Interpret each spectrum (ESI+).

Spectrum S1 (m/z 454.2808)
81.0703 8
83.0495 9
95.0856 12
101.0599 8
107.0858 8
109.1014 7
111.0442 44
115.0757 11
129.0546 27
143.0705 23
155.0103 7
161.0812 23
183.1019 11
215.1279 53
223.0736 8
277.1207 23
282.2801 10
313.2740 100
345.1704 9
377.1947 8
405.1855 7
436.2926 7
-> Low-mass fragments fit 161.0812 C7H13O4+, 143.0705 C7H11O3+, 129.0546 C6H9O3+, 115.0757 C6H11O2+, 111.0442 C6H7O2+, 101.0599 C5H9O2+, 95.0856 C7H11+, 83.0495 C5H7O+. Candidate ion formulas, none certain: C24H40NO7+ (score 0.50, explains 80%). Observed at 601 s.

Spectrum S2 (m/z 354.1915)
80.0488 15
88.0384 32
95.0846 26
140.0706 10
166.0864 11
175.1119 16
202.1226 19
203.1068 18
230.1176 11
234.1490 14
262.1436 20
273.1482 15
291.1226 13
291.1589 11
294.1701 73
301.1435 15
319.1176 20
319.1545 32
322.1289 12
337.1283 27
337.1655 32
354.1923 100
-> Losses from the precursor: NH3 to 337.1655, H2O + NH3 to 319.1545, C2H4O2 to 294.1701. Ion C18H28NO6+, likely [M+H]+ of C18H27NO6; structure open. Confidence 0.89. Observed at 323 s.
Possible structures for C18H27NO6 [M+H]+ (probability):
- COC(=O)CC1C(C(C)=CC=CC(C)C(=O)OC)CNC1C(=O)OC (in silico) 14%
- something else 86%

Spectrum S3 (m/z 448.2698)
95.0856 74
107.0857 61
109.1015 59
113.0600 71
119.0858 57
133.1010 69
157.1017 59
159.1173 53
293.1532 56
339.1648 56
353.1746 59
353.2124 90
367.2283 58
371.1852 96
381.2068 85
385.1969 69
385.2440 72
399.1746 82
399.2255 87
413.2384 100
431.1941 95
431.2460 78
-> Ion formula probably C25H38NO6+. Confidence 0.81. Observed at 588 s.

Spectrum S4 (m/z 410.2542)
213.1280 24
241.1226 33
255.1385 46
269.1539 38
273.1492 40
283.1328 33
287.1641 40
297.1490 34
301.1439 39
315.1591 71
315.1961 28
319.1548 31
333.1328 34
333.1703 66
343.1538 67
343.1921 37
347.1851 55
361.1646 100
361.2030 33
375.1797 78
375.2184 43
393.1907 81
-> Losses from the precursor: H2O + NH3 to 375.2184. Ion C22H36NO6+, likely [M+NH4]+ of C22H32O6; structure open. Observed at 546 s.

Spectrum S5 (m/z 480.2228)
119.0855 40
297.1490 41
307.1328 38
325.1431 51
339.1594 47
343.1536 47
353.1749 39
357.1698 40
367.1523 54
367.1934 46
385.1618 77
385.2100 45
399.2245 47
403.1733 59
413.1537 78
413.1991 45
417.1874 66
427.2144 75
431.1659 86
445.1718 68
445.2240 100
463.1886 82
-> Composition C24H34NO9+; not identified further. Observed at 465 s.

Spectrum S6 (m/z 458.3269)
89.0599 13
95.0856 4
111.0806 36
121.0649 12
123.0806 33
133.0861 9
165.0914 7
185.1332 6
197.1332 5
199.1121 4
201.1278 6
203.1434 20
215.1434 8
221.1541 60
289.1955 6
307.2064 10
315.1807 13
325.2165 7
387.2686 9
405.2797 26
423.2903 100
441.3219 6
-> Losses from the precursor: H2O + NH3 to 423.2903. Ion formula probably C28H44NO4+. Confidence 0.81. Observed at 632 s.

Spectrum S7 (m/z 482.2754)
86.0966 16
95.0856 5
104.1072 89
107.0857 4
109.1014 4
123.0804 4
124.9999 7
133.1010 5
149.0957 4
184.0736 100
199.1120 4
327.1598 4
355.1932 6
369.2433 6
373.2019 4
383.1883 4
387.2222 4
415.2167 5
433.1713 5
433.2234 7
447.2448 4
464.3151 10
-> Low-mass fragments fit 104.1072 C5H14NO+, 95.0856 C7H11+, 86.0966 C5H12N+. Candidate ion formulas, none certain: C25H40NO8+ (score 0.59, explains 67%). Observed at 583 s.

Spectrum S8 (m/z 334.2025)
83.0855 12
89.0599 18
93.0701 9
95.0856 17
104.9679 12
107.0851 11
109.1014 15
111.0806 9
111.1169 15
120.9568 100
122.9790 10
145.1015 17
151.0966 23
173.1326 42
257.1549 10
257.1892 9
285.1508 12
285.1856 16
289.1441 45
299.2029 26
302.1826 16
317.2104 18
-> Losses from the precursor: C2H7N to 289.1441. Low-mass fragments fit 173.1326 C13H17+, 151.0966 C6H15O4+, 145.1015 C11H13+, 111.1169 C8H15+, 109.1014 C8H13+, 95.0856 C7H11+, 89.0599 C4H9O2+, 83.0855 C6H11+. Observed at 629 s.

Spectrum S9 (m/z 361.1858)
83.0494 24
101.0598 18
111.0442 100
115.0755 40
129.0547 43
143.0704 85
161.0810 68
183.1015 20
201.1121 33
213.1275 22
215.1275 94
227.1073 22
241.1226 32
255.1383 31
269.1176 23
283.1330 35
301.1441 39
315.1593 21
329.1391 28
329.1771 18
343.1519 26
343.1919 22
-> Losses from the precursor: C6H10O4 to 215.1275. Ion formula probably C17H29O8+. Another ion of the same compound would help confirm this. Confidence 0.76. Observed at 472 s.

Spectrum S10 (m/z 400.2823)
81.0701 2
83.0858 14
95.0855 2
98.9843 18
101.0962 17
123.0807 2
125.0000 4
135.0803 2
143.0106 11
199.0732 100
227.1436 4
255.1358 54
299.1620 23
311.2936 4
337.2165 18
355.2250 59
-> Losses from the precursor: C2H7N to 355.2250. Ion formula probably C18H43NO6P+. Confidence 0.53. Observed at 617 s.

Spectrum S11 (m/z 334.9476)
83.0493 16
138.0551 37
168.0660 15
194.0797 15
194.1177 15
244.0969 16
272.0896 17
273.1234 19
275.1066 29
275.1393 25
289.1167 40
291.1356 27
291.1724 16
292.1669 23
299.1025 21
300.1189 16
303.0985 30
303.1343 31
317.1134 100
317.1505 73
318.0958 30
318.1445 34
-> Low-mass fragments fit 83.0493 C5H7O+. Observed at 144 s.

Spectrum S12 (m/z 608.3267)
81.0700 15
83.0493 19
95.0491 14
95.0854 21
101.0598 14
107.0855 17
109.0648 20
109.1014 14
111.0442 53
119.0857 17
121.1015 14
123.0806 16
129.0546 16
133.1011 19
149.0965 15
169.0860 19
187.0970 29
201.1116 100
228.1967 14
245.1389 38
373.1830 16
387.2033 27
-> Low-mass fragments fit 133.1011 C10H13+, 129.0546 C6H9O3+, 119.0857 C9H11+, 111.0442 C6H7O2+, 109.0648 C7H9O+, 107.0855 C8H11+, 95.0854 C7H11+, 83.0493 C5H7O+. Observed at 573 s.

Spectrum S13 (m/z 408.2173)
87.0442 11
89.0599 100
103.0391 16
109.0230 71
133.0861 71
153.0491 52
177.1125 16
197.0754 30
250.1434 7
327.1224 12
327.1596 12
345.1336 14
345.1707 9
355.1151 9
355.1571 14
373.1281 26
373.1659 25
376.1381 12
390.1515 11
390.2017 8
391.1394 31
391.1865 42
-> Low-mass fragments fit 133.0861 C6H13O3+, 103.0391 C4H7O3+, 89.0599 C4H9O2+, 87.0442 C4H7O2+. Observed at 298 s.

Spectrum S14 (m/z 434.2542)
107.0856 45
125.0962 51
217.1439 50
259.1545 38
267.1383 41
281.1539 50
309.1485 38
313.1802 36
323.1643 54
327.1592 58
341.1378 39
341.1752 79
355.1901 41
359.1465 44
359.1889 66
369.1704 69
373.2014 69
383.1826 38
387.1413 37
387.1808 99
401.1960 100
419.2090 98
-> Ion formula probably C24H36NO6+. This spectrum alone may not be enough to confirm it. Observed at 526 s.

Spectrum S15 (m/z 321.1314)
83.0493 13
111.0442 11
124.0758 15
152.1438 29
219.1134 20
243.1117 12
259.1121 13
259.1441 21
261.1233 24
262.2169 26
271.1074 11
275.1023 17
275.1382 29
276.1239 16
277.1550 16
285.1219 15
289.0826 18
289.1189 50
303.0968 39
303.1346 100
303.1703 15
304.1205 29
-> Ion formula probably C15H22NaO6+. This spectrum alone may not be enough to confirm it. Observed at 170 s.

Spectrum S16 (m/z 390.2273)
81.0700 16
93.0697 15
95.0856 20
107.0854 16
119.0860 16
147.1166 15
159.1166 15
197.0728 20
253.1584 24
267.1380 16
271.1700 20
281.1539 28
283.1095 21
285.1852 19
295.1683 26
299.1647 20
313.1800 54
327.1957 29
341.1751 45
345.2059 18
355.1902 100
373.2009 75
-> Losses from the precursor: NH3 to 373.2009, H2O + NH3 to 355.1902, CH3NO to 345.2059, C3H9NO2 to 299.1647. Ion formula probably C22H32NO5+. Confidence 0.84. Observed at 612 s.

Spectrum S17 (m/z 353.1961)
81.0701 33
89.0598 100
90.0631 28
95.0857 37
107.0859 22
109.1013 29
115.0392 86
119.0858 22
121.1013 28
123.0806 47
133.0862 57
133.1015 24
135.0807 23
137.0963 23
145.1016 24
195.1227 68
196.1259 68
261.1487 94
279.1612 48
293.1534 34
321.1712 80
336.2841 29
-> Losses from the precursor: CH4O to 321.1712. Ion formula probably C19H29O6+. Confidence 0.81. Observed at 609 s.

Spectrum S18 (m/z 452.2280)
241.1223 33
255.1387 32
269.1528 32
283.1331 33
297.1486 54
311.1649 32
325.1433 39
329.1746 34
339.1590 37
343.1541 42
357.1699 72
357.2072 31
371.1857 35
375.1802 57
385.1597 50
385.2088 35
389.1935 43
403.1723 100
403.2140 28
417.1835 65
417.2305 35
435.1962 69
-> Composition C23H34NO8+; not identified further. Confidence 1.00. Observed at 544 s.

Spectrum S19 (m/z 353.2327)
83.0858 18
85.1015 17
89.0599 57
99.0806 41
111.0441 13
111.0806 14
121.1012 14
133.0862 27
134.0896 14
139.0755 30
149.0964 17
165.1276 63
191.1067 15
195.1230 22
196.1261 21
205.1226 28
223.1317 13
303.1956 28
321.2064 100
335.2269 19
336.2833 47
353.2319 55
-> Losses from the precursor: CH4O to 321.2064. Ion C20H33O5+, likely [M+H]+ of C20H32O5; structure open. Confidence 0.88. Observed at 605 s.

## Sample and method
Source given for the study: Ocean Environmental Samples
MS platform: Q Exactive
This injection: method: Q Exactive LC-MS
Project: 220420 PlumesBlooms EnvMetabOrbi
